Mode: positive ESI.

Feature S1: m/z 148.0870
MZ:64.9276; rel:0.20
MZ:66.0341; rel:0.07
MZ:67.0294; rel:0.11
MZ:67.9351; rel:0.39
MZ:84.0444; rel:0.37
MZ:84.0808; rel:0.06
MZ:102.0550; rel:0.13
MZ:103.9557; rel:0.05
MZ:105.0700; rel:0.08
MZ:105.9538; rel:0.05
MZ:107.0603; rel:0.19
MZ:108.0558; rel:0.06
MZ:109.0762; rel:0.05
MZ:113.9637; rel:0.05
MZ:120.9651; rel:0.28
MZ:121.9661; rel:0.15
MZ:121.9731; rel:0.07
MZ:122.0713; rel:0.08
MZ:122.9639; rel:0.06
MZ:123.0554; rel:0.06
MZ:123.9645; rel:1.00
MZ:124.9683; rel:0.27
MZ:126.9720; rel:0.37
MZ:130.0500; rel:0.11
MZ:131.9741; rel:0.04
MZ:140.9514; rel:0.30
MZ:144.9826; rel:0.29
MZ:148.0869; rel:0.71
Best ion formula, uncertain: C8H10N3+. This scan alone may not settle the call. Much of the strong signal is not assigned to this ion. It comes off at 7.8 min.

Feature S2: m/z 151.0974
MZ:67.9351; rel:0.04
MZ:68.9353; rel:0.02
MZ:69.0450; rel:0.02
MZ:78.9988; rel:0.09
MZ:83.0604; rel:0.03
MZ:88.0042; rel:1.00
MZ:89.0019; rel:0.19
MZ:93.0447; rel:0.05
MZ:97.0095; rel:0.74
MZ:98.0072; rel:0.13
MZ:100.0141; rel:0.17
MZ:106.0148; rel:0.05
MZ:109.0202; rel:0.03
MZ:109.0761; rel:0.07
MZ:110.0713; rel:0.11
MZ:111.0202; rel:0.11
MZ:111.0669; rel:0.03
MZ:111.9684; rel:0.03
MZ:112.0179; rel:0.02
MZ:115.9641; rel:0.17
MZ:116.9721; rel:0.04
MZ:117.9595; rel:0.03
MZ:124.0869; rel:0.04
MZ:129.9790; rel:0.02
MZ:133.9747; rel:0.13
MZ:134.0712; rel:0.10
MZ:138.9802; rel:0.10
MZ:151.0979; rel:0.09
Ion formula C7H11N4+; adduct and structure open. This scan alone may not settle the call. Much of the strong signal is not assigned to this ion. It comes off at 7.8 min.

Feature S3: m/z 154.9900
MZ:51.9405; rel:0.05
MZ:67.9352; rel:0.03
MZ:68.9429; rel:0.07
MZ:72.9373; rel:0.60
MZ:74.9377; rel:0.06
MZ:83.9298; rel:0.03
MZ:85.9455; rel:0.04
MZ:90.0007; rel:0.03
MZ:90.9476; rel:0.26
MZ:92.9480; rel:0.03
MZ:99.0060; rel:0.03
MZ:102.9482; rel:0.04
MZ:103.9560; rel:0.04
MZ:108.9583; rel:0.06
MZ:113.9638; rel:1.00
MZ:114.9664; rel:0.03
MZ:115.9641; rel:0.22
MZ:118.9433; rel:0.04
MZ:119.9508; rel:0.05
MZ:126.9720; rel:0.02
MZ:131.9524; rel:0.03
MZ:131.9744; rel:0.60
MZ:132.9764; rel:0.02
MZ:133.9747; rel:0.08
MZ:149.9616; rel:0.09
Likely inorganic or metal-containing ion. Estimated probability 0.80. It comes off at 7.8 min.

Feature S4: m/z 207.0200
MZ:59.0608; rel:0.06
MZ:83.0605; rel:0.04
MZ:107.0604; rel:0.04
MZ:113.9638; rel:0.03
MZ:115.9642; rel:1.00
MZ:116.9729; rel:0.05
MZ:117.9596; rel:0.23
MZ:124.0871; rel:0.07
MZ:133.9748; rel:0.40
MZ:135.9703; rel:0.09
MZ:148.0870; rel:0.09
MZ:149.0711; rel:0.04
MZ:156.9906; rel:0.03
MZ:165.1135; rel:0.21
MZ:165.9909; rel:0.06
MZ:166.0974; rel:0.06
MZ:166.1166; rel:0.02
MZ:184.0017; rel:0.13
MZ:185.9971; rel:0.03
Likely inorganic or metal-containing ion. This scan alone may not settle the call. Estimated probability 0.78. It comes off at 7.8 min.

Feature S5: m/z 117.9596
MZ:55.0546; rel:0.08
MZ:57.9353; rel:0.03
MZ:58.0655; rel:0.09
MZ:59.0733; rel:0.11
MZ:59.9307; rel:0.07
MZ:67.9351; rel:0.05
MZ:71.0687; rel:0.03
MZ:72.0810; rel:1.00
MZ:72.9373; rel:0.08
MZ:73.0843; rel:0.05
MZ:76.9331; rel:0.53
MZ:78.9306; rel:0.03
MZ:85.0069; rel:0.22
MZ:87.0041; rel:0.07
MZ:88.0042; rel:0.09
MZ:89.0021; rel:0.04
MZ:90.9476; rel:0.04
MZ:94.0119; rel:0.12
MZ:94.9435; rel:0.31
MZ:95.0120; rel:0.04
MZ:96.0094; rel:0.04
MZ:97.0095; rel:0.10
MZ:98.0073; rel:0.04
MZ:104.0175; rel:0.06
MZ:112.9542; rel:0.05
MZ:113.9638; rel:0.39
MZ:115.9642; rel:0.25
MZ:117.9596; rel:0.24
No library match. No formula scored well. It comes off at 7.8 min.

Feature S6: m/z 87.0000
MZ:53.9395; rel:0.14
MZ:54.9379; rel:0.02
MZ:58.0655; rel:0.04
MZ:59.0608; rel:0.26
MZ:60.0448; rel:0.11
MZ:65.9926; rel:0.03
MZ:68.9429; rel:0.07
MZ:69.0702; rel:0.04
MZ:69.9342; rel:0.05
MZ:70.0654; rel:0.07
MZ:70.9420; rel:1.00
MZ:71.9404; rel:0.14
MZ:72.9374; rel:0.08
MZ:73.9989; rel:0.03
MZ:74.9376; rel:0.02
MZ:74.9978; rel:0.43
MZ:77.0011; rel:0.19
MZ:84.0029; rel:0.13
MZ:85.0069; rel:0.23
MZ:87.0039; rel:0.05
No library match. No formula scored well. It comes off at 7.8 min.

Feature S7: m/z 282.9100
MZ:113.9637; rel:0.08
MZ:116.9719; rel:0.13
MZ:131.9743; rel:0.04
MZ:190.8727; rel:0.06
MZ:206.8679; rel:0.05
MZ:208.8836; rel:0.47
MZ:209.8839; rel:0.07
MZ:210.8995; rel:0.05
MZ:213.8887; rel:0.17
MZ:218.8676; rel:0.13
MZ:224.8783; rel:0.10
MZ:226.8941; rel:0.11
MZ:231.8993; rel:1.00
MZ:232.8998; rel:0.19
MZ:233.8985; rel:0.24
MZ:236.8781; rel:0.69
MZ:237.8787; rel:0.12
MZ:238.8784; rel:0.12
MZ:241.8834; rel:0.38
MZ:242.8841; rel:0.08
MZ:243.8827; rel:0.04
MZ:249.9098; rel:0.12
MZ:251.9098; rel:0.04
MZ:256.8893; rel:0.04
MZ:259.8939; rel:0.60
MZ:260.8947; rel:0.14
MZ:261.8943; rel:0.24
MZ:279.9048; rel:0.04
Likely inorganic or metal-containing ion. Estimated probability 0.80. It comes off at 7.8 min.

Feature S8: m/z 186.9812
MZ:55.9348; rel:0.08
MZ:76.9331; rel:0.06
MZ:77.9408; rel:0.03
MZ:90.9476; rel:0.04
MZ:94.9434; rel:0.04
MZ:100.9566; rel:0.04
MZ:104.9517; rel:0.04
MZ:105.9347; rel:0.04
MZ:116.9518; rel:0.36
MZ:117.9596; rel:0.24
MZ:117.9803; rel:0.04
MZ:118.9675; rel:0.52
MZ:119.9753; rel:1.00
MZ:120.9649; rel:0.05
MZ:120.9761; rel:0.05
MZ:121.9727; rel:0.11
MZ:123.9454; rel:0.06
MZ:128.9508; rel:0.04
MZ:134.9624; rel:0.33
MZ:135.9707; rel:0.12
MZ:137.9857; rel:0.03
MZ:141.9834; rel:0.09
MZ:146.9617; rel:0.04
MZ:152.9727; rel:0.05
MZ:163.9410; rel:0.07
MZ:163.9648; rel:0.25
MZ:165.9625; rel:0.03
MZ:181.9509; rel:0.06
Likely inorganic or metal-containing ion. Estimated probability 0.80. It comes off at 7.8 min.

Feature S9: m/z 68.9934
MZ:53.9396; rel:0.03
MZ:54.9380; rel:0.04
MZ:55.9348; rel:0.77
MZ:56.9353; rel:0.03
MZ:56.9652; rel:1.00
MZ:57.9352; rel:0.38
Likely inorganic or metal-containing ion. Estimated probability 0.80. It comes off at 7.8 min.

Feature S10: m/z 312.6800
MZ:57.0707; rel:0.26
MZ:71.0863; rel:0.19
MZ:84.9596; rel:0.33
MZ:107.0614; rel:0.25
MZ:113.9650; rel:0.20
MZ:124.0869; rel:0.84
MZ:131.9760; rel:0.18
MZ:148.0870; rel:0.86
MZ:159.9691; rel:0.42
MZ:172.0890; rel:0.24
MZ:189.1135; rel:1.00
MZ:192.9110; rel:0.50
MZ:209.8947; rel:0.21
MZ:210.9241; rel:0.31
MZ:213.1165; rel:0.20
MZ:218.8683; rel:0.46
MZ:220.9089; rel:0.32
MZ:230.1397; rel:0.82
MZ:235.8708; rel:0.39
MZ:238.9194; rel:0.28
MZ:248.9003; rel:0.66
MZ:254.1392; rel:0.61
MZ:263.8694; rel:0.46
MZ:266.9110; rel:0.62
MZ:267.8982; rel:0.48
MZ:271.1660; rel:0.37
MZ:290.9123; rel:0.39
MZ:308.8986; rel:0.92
Likely inorganic or metal-containing ion. This scan alone may not settle the call. Estimated probability 0.78. It comes off at 7.8 min.

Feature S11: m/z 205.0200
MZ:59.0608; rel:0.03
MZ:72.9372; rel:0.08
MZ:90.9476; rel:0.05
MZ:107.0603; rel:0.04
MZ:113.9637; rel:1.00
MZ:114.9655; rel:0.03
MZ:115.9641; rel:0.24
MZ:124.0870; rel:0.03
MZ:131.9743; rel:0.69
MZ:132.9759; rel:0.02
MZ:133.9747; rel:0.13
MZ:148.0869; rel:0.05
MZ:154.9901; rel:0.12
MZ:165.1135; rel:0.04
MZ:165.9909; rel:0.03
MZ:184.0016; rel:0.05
Likely inorganic or metal-containing ion. Estimated probability 0.80. It comes off at 7.8 min.

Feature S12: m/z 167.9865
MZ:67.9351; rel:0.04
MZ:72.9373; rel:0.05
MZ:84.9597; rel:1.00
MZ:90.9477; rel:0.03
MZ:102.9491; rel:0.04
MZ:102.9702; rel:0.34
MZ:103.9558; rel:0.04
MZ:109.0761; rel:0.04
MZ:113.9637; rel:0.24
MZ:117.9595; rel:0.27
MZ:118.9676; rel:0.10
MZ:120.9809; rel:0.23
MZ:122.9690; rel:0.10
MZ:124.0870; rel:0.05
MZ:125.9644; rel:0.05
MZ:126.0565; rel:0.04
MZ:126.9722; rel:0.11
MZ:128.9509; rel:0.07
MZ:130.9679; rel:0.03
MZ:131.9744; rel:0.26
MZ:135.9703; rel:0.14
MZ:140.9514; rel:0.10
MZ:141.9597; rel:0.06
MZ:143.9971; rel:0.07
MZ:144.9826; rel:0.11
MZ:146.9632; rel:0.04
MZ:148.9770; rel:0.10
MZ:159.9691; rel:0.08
Likely inorganic or metal-containing ion. Estimated probability 0.80. It comes off at 7.8 min.

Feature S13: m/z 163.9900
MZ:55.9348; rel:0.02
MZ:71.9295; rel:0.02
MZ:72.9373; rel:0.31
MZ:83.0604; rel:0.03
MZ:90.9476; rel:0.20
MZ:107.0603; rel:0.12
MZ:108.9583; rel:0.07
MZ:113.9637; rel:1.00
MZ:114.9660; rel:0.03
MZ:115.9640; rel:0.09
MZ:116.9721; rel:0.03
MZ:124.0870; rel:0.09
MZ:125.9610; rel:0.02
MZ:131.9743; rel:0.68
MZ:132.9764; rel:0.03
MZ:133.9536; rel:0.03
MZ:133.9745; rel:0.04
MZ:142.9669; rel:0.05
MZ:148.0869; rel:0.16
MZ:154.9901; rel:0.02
Likely inorganic or metal-containing ion. Estimated probability 0.80. It comes off at 7.9 min.

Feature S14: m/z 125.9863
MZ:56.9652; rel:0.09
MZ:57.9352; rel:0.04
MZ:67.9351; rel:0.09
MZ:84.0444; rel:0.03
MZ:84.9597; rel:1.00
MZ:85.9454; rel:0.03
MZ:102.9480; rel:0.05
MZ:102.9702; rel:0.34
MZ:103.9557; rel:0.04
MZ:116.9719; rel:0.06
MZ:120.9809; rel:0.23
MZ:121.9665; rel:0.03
Likely calcium adduct ion: CaC3H4NO2+. Estimated probability 0.65. It comes off at 7.9 min.

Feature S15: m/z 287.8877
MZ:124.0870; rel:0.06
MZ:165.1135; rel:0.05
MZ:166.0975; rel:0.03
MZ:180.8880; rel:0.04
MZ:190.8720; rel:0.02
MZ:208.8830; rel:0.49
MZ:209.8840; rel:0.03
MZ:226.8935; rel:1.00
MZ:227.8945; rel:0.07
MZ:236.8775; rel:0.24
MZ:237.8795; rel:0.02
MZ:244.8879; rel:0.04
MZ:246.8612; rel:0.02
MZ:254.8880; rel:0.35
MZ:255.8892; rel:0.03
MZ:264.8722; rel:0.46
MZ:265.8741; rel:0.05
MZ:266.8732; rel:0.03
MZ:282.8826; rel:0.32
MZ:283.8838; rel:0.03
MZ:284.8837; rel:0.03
Likely inorganic or metal-containing ion. Estimated probability 0.80. It comes off at 7.9 min.

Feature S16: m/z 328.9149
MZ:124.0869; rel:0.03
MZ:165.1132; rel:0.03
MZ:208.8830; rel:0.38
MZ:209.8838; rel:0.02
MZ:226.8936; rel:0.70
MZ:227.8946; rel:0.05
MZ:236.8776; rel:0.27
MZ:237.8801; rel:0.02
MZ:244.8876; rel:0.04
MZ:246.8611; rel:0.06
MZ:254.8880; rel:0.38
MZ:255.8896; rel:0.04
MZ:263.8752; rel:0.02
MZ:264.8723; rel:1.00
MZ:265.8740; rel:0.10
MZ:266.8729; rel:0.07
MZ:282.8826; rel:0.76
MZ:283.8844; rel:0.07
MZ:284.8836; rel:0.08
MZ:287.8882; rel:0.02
Likely inorganic or metal-containing ion. Estimated probability 0.80. It comes off at 7.9 min.

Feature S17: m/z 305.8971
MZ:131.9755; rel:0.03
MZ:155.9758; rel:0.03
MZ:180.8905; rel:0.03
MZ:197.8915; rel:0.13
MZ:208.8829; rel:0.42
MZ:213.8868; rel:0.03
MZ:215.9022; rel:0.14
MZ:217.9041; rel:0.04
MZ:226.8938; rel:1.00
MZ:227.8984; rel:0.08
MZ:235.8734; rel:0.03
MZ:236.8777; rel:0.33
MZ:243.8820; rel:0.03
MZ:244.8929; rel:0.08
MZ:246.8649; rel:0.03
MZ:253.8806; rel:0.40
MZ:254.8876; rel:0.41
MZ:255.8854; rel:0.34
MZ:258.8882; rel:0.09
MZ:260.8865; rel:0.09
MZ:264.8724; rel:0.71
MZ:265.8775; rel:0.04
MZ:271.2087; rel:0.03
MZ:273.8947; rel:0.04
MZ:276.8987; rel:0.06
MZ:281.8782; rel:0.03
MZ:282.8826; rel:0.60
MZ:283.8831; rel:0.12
Likely inorganic or metal-containing ion. Estimated probability 0.80. It comes off at 7.9 min.

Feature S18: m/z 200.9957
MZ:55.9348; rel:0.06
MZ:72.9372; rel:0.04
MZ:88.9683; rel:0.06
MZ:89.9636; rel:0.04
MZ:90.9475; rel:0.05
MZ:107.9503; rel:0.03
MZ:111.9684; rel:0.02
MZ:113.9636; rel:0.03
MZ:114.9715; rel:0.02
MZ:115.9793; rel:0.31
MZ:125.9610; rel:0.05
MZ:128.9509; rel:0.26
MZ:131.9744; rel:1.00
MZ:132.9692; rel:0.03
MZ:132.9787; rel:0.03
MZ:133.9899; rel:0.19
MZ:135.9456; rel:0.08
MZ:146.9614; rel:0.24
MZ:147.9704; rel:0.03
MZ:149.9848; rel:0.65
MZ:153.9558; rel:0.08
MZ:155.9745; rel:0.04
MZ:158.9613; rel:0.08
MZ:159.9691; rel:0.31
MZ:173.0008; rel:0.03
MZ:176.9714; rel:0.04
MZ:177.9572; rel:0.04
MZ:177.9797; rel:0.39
Likely inorganic or metal-containing ion. Estimated probability 0.80. It comes off at 7.9 min.

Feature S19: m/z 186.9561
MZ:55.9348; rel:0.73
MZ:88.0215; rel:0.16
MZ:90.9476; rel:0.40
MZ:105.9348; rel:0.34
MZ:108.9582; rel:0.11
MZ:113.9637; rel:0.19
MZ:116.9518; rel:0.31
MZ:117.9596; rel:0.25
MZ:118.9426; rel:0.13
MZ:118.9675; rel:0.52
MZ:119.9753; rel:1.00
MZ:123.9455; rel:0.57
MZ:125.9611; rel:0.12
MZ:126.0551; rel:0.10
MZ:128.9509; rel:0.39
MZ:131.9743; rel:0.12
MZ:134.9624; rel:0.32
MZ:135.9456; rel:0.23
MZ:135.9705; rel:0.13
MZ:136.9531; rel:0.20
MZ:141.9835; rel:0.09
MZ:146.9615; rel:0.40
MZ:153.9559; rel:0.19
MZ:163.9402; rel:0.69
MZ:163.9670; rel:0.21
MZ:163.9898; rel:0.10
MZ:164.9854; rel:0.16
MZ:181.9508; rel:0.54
Likely inorganic or metal-containing ion. Estimated probability 0.80. It comes off at 7.9 min.

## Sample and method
Organism: Mus musculus
Acquired on: Q Exactive
Preparation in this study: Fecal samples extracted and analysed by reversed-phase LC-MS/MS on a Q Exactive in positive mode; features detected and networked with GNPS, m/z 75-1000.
Run details: medium: high-fat diet; treatment: air (control); time: age 15 weeks; method: RPLC positive mode Q Exactive; health: healthy; genotype: Ldlr knockout; material: feces
Title: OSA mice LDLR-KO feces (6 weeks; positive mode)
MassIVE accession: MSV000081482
